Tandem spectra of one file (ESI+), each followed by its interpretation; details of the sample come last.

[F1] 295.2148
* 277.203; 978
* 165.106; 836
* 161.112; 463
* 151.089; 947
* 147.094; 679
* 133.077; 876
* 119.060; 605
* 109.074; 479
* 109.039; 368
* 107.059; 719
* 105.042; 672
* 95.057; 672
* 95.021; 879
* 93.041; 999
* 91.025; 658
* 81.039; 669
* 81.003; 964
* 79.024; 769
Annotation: Neutral losses: H2O to 277.203. Fragments with one fitting formula: 119.060 C7H7N2+. tR 314 s.

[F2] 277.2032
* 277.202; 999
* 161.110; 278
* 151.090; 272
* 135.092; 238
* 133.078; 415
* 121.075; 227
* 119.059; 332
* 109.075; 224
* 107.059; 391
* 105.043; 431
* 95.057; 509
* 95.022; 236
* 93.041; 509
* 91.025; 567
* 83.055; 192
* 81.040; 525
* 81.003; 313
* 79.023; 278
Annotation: Fragments with one fitting formula: 135.092 C8H11N2+, 121.075 C7H9N2+. tR 314 s.

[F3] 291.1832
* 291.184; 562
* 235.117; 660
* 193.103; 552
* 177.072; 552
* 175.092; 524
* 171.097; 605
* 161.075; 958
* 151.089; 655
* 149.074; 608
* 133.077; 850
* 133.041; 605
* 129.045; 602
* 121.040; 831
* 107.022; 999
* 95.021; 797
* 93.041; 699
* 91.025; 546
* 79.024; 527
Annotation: Unassigned. tR 317 s.

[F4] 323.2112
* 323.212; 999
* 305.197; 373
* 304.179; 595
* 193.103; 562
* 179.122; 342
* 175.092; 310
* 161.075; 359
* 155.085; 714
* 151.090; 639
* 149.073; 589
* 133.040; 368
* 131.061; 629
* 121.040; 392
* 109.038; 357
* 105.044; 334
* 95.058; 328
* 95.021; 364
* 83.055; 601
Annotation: Fragments with one fitting formula: 155.085 C12H11+. tR 318 s.

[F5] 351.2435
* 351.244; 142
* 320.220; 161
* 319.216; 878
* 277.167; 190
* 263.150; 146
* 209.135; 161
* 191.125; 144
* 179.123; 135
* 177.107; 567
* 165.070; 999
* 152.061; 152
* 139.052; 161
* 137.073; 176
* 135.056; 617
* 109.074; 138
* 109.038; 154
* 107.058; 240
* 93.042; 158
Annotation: Tentative composition C23H31N2O+. This scan alone may not settle the call. tR 323 s.

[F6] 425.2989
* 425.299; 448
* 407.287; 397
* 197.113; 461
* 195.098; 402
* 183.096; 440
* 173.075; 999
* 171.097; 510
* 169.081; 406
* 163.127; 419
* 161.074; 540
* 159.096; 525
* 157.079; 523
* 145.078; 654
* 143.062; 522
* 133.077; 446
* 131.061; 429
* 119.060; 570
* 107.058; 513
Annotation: Neutral losses: H2O to 407.287. Fragments with one fitting formula: 119.060 C7H7N2+. tR 327 s.

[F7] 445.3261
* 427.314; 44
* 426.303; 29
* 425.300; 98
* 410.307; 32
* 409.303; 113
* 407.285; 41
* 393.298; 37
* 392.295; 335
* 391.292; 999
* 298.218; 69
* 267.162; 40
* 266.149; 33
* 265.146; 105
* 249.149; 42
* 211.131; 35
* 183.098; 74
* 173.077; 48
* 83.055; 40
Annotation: Neutral losses: 2 H2O to 409.303, 3 H2O to 391.292. tR 329 s.

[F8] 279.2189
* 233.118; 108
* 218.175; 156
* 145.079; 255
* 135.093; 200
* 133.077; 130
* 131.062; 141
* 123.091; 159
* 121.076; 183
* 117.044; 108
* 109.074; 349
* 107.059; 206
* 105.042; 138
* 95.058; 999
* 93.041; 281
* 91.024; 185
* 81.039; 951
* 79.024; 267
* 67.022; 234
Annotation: Fragments with one fitting formula: 123.091 C7H11N2+, 121.076 C7H9N2+. tR 329 s.

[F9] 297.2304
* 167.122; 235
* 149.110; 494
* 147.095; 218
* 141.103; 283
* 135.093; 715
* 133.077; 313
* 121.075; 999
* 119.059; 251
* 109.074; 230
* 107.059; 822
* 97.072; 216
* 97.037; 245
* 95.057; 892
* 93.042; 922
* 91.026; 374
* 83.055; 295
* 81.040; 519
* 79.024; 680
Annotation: Fragments with one fitting formula: 141.103 C7H13N2O+, 121.075 C7H9N2+. tR 334 s.

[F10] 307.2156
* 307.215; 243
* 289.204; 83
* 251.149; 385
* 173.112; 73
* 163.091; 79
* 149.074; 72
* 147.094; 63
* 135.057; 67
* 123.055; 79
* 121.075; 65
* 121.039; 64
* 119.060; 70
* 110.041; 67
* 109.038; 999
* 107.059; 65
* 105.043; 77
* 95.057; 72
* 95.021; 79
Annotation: Fragments with one fitting formula: 119.060 C7H7N2+. tR 335 s.

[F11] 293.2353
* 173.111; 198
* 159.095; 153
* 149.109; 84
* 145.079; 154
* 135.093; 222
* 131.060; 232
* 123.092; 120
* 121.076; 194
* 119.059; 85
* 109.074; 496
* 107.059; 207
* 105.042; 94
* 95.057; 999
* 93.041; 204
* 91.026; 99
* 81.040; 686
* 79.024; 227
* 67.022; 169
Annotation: Fragments with one fitting formula: 123.092 C7H11N2+, 121.076 C7H9N2+. tR 335 s.

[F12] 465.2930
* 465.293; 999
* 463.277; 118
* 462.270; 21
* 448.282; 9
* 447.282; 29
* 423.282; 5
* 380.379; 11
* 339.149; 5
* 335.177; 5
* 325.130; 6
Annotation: Neutral losses: H2O to 447.282. Formula candidates: C20H41N4O8+, score 0.41. tR 339 s.

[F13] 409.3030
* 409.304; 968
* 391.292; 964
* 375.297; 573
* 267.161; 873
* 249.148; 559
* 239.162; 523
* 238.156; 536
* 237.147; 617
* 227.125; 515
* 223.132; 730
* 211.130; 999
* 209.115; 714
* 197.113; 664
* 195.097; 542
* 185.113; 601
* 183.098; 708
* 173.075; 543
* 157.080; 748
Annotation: Neutral losses: H2O to 391.292. tR 344 s.

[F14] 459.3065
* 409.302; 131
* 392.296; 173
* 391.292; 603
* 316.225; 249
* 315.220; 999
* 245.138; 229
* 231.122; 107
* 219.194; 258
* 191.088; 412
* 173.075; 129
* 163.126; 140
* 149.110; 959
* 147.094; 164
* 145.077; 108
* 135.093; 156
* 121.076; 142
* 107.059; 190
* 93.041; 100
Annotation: Fragments with one fitting formula: 121.076 C7H9N2+. tR 357 s.

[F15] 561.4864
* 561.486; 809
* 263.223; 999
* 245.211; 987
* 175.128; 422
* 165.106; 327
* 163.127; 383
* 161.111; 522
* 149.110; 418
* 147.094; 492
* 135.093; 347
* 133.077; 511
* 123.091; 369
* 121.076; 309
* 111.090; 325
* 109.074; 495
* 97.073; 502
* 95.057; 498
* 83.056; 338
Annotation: Fragments with one fitting formula: 123.091 C7H11N2+, 121.076 C7H9N2+. tR 361 s.

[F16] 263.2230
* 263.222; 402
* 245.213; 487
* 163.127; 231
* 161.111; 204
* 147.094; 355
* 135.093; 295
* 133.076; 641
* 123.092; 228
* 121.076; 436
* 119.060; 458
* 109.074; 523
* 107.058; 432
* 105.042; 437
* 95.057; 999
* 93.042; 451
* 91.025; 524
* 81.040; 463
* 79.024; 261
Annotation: Tentative composition C14H31O4+. May be an in-source fragment. Much of the strong signal is not assigned to this ion. tR 362 s.

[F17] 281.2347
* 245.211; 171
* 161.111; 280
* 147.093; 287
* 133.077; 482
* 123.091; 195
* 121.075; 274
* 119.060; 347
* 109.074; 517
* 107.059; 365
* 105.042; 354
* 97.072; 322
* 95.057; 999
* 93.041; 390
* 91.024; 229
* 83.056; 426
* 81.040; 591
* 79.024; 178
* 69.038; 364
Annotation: Fragments with one fitting formula: 121.075 C7H9N2+. tR 363 s.

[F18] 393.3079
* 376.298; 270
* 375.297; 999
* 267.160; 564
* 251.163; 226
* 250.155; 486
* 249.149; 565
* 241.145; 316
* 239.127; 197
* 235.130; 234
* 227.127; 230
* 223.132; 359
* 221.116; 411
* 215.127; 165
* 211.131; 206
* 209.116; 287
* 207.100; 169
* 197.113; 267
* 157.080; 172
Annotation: Neutral losses: H2O to 375.297. tR 370 s.

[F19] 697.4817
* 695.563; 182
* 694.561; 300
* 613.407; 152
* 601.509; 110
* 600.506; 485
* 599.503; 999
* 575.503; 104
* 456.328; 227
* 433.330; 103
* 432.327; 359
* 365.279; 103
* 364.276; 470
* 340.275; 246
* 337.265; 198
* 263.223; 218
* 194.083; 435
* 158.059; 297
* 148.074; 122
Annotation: C39H70O8P+; most likely C39H69O8P as [M+H]+. No structure assigned. tR 373 s.

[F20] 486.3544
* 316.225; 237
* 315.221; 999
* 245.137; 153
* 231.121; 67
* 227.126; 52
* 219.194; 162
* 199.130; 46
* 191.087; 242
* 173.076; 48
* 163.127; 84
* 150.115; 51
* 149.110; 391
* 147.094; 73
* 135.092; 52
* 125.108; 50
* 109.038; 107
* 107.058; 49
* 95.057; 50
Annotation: Fragments with one fitting formula: 135.092 C8H11N2+, 125.108 C7H13N2+. tR 376 s.

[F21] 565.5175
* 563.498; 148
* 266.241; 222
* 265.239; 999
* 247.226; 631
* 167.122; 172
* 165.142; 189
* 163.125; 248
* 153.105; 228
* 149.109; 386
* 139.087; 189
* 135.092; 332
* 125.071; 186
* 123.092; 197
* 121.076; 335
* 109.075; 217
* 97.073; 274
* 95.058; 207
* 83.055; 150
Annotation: Fragments with one fitting formula: 139.087 C7H11N2O+, 135.092 C8H11N2+, 125.071 C6H9N2O+, 123.092 C7H11N2+, 121.076 C7H9N2+. tR 379 s.

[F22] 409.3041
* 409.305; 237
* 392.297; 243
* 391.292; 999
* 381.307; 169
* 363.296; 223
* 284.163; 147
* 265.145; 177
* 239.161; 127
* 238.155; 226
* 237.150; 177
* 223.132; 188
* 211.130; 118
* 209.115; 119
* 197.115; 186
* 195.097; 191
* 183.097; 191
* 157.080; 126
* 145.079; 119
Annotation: Neutral losses: H2O to 391.292. tR 384 s.

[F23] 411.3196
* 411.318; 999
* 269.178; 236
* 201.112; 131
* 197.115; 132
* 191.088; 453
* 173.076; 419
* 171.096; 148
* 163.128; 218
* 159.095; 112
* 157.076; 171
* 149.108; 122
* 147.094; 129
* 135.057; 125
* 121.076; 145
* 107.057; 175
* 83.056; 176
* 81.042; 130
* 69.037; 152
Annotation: Fragments with one fitting formula: 157.076 C10H9N2+, 121.076 C7H9N2+. tR 389 s.

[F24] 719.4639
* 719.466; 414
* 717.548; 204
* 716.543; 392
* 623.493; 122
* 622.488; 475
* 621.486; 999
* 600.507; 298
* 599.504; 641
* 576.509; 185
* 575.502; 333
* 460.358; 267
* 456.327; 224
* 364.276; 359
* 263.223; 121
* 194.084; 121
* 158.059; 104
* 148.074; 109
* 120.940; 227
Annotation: Tentatively the lipid PA 36:4 (C39H69O8P, [M+Na]+). tR 391 s.
Fragment ions: 719.466: precursor; 621.486: C39H66NaO4+ loss of H3PO4; 599.504: C37H68NaO4+; 364.276: C26H36O+•; 263.223: C14H31O4+

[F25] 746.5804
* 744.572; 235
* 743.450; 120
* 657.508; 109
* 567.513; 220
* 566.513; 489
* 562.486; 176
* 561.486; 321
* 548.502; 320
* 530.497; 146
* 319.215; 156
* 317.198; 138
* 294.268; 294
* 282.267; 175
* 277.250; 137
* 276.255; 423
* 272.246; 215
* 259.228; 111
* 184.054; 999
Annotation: Neutral losses: C6H12O6 to 566.513. tR 393 s.

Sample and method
Study organism: Several mushrooms species
MS platform: impact HD
Study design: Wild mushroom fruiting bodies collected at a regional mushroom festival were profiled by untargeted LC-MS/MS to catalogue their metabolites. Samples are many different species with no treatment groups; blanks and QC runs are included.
Extract: methanol
Setting: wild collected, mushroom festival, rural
Material: mushroom fruiting body tissue
Dataset: Mount Pisgah Mushrooms 2019 Samples
